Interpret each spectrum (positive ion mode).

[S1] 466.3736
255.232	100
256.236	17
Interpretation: [M+NH4]+ of C24H48O7; a weak lead is CCCCCCCCCCCCCC(=O)OCCOCCOCCOCCOCCO or something close to it. Likely class: Fatty Acyls. Retention time: 309 s.
Peak assignments: 255.232 C16H31O2+
Ranked candidates for C24H48O7 [M+NH4]+: 0.67 CCCCCCCCCCCCCC(=O)OCCOCCOCCOCCOCCO | 0.33 none of these

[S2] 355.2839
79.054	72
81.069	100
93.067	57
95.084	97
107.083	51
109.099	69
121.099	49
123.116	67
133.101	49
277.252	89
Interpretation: The ion is C21H39O4+. This scan alone may not settle the call. Retention time: 312 s.

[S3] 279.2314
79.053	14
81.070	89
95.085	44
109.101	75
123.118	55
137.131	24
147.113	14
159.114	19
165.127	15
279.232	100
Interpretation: The ion is C18H31O2+. This scan alone may not settle the call. Retention time: 336 s.
Peak assignments: 79.053 C6H7+ | 81.070 C6H9+ loss of C12H22O2 | 95.085 C7H11+ loss of C11H20O2 | 109.101 C8H13+ loss of C10H18O2 | 165.127 C11H17O+ loss of C7H14O | 279.232 precursor

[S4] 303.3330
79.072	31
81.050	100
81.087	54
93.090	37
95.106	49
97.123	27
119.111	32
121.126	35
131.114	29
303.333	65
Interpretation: Unassigned. Retention time: 347 s.

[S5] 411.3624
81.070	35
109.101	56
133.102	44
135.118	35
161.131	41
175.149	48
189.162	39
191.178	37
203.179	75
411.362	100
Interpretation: Ion C29H47O+, likely [M+H]+ of C29H46O; structure open. Retention time: 377 s.
Peak assignments: 81.070 C6H9+ | 109.101 C8H13+ | 133.102 C10H13+ | 161.131 C12H17+ | 189.162 C14H21+ | 203.179 C15H23+ | 411.362 precursor
Ranked candidates for C29H46O [M+H]+: 0.29 CC1(C)CCC2CCC3(C)C(=CCC4C5(C)CCC(=O)C(C)(C)C5CCC43C)C2C1 | 0.03 CC1CCC2(C)CCC3(C)C(=CCC4C5(C)CCC(=O)C(C)C5CCC43C)C2C1C | 0.68 none of these

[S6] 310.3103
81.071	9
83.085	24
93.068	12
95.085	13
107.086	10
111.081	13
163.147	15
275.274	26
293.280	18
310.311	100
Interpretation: The ion is C20H40NO+. Retention time: 397 s.

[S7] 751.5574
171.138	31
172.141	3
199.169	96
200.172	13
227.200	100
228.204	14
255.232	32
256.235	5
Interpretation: Low-mass fragments fit 171.138 C10H19O2+. Tentative formulas, best first: C40H79O12+ (71% of fragment height); C41H75N4O8+ (71% of fragment height). Retention time: 402 s.

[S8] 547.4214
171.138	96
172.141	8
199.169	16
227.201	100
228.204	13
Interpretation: [M+H]+ of C30H58O8; a weak lead is CCCCCCCCCCCC(=O)OCCOCCOCCOCCOCCOC(=O)CCCCCCC or something close to it. Retention time: 403 s.
Peak assignments: 171.138 C10H19O2+ | 199.169 C12H23O2+ | 227.201 C14H27O2+
Ranked candidates for C30H58O8 [M+H]+: 0.70 CCCCCCCCCCCC(=O)OCCOCCOCCOCCOCCOC(=O)CCCCCCC | 0.08 CCCCCCCCCCCC(=O)OCCOCCOCCOCCOCCOC(=O)C(CC)CCCC | 0.22 none of these

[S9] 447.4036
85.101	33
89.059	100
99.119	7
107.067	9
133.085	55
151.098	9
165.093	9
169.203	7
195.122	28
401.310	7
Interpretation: Ion formula probably C26H55O5+. Retention time: 426 s.
Peak assignments: 85.101 C6H13+ | 195.122 C8H19O5+
Ranked candidates for C26H54O5 [M+H]+: 0.22 2-[2-[2-(2-octadecoxyethoxy)ethoxy]ethoxy]ethanol, CCCCCCCCCCCCCCCCCCOCCOCCOCCOCCO | 0.78 none of these

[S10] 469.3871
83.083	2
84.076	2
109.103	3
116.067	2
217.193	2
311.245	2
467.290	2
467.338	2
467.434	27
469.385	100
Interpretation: Unknown. Retention time: 427 s.

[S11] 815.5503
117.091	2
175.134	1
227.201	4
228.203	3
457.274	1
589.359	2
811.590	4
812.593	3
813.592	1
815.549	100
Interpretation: Low-mass fragments fit 117.091 C6H13O2+. Retention time: 429 s.

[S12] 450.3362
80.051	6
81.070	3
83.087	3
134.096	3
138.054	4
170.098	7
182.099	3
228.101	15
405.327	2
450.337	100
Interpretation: Low-mass fragments fit 134.096 C9H12N+. Retention time: 437 s.

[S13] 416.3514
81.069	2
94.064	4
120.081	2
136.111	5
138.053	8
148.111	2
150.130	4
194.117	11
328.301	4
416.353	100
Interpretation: Ion formula probably C27H46NO2+. Retention time: 446 s.

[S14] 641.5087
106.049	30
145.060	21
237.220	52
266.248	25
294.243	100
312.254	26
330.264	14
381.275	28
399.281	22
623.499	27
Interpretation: The ion is C36H69N2O7+. Likely class: Carboxylic acids and derivatives. Retention time: 463 s.
Peak assignments: 106.049 C3H8NO3+ | 145.060 C5H9N2O3+ | 237.220 C16H29O+ | 312.254 C21H32N2+• | 330.264 C18H36NO4+ | 381.275 C21H37N2O4+ | 623.499 C36H67N2O6+ loss of H2O

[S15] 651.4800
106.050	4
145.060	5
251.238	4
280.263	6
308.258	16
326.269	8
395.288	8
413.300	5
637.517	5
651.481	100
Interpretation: Low-mass fragments fit 145.060 C5H9N2O3+, 106.050 C3H8NO3+. Retention time: 475 s.

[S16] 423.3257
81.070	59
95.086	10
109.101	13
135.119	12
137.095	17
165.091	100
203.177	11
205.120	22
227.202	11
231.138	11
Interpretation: Ion C29H43O2+, likely [M+H-H2O]+ of C29H44O3; structure open. This scan alone may not settle the call. Retention time: 476 s.
Peak assignments: 81.070 C6H9+ | 109.101 C8H13+ | 137.095 C9H13O+ | 165.091 C10H13O2+ | 231.138 C15H19O2+ loss of C14H24
Ranked candidates: 0.38 Vatiquinone, CC(C)=CCCC(C)=CCCC(C)=CCCC(C)(O)CCC1=C(C)C(=O)C(C)=C(C)C1=O as [M+H-H2O]+ | 0.03 C=CC1CC(=O)C(CC=C(C)CCC=C(C)CCC=C(C)CCC=C(C)C)=C(C)C1=O as [M+H]+ | 0.59 none of these

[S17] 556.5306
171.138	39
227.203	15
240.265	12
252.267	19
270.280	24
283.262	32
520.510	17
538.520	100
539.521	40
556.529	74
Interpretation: Ion formula probably C34H70NO4+. This scan alone may not settle the call. Retention time: 482 s.

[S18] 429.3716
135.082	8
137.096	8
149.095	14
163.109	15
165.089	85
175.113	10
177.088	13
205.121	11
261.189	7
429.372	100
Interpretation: The ion is C29H49O2+. This scan alone may not settle the call. Retention time: 486 s.

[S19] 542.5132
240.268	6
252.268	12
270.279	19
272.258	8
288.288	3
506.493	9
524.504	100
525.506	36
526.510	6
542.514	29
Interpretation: The ion is C33H68NO4+. Retention time: 494 s.

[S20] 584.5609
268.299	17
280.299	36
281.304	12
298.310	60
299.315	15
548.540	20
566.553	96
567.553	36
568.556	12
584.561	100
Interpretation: The ion is C36H74NO4+. This scan alone may not settle the call. Retention time: 522 s.

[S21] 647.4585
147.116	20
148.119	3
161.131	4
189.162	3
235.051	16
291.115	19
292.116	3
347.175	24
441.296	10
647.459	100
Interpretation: Ion C42H64O3P+, likely [M+H]+ of C42H63O3P; structure open. This scan alone may not settle the call. Retention time: 536 s.
Peak assignments: 147.116 C11H15+ | 189.162 C14H21+ | 235.051 C12H12O3P+ | 291.115 C23H15+ | 347.175 C20H28O3P+ | 647.459 precursor
Ranked candidates for C42H63O3P [M+H]+: 0.30 Irgafos 168, CC(C)(C)c1ccc(OP(Oc2ccc(C(C)(C)C)cc2C(C)(C)C)Oc2ccc(C(C)(C)C)cc2C(C)(C)C)c(C(C)(C)C)c1 | 0.06 tris(3,5-ditert-butylphenyl) phosphite, CC(C)(C)c1cc(OP(Oc2cc(C(C)(C)C)cc(C(C)(C)C)c2)Oc2cc(C(C)(C)C)cc(C(C)(C)C)c2)cc(C(C)(C)C)c1 | 0.64 none of these

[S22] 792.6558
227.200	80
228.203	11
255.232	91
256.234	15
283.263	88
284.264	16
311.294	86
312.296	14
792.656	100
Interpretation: Ion formula probably C44H90NO10+. Retention time: 538 s.

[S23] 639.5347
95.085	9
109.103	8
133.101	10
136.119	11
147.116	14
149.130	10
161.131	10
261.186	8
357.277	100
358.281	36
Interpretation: Low-mass fragments fit 147.116 C11H15+, 95.085 C7H11+. Retention time: 545 s.

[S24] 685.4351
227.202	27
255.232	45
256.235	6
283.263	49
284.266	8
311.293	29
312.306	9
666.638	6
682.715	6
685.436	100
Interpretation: The ion is C42H63NaO4P+. Another ion of the same compound would help confirm this. Retention time: 555 s.

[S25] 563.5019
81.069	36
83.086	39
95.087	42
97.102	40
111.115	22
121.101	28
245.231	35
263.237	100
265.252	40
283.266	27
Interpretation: Ion formula probably C36H67O4+. This scan alone may not settle the call. Retention time: 557 s.
Peak assignments: 81.069 C6H9+ | 83.086 C6H11+ | 97.102 C7H13+ | 121.101 C9H13+ | 263.237 C18H31O+ | 265.252 C18H33O+

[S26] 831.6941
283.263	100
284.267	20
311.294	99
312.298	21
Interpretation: Ion formula probably C48H95O10+. Another ion of the same compound would help confirm this. Retention time: 601 s.

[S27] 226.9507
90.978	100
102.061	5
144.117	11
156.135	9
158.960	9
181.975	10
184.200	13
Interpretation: Likely salt cluster ion: C3H3O6Na4+. Retention time: 605 s.

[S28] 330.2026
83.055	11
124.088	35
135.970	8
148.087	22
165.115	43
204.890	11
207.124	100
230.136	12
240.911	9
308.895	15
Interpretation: Unassigned. Retention time: 608 s.

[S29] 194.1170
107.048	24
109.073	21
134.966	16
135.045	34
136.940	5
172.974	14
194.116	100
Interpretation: The ion is C11H16NO2+. This scan alone may not settle the call. Retention time: 608 s.

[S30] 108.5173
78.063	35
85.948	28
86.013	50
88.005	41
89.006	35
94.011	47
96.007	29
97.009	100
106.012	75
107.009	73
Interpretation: Unassigned. Retention time: 611 s.

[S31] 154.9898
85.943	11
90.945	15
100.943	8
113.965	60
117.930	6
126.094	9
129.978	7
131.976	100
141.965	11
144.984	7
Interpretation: Likely inorganic or metal-containing ion. Retention time: 645 s.

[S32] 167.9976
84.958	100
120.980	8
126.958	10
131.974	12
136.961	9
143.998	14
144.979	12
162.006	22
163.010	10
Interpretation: Likely inorganic or metal-containing ion. This scan alone may not settle the call. Retention time: 662 s.

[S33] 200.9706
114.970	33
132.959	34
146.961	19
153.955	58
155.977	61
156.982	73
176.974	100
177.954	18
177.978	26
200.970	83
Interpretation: Likely inorganic or metal-containing ion. Retention time: 684 s.

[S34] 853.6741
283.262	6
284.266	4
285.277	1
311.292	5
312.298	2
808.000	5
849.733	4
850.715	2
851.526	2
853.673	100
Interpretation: Ion formula probably C48H94NaO10+. Another ion of the same compound would help confirm this. Retention time: 701 s.

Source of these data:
Sample origin: Homo sapiens
Instrument: maXis
Treatment: diet with more than 30 types of plants
Method: maXis QTOF LC-MS
Data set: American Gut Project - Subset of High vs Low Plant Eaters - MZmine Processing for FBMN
